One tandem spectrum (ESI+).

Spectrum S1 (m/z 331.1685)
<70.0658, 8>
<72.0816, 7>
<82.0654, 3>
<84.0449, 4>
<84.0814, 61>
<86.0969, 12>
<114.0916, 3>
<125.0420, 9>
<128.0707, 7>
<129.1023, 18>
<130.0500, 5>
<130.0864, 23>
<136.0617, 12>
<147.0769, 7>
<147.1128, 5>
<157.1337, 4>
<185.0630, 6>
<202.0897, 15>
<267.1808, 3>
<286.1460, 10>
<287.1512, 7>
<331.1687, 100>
Likely formula C15H26N2O4S ([M+H]+, ion C15H27N2O4S+). It comes off at 0.4 min.
Peaks:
- 331.1687 = precursor
- 202.0897 = C9H16NO2S+ (C6H11NO2 lost)
- 185.0630 = C9H13O2S+ (C6H14N2O2 lost)
- 157.1337 = C8H17N2O+ (C7H10O3S lost)
- 147.1128 = C6H15N2O2+ (C9H12O2S lost)
- 147.0769 = C5H11N2O3+ (C10H16OS lost)
- 130.0864 = C6H12NO2+
- 130.0500 = C5H8NO3+
- 129.1023 = C6H13N2O+
- 128.0707 = C6H10NO2+
- 125.0420 = C7H9S+
- 114.0916 = C6H12NO+
- 86.0969 = C5H12N+
- 84.0814 = C5H10N+
- 84.0449 = C4H6NO+
- 82.0654 = C5H8N+
- 72.0816 = C4H10N+
- 70.0658 = C4H8N+

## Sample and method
Organism or sample type: Rattus norvegicus
Acquired on: Q Exactive
Preparation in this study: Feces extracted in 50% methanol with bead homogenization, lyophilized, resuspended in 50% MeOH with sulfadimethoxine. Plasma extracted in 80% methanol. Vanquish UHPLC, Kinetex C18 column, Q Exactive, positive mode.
Material: feces
Strain: Sprague Dawley
Method: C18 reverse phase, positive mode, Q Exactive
Latitude and longitude as deposited: 42.06 N, 87.67 W
Treatment: prebiotic diet (GOS and polydextrose)
Time: time point 2
Extract: methanol-water methanol-water (1:1)
Data set: ONR Primary - Stool and Plasma
MassIVE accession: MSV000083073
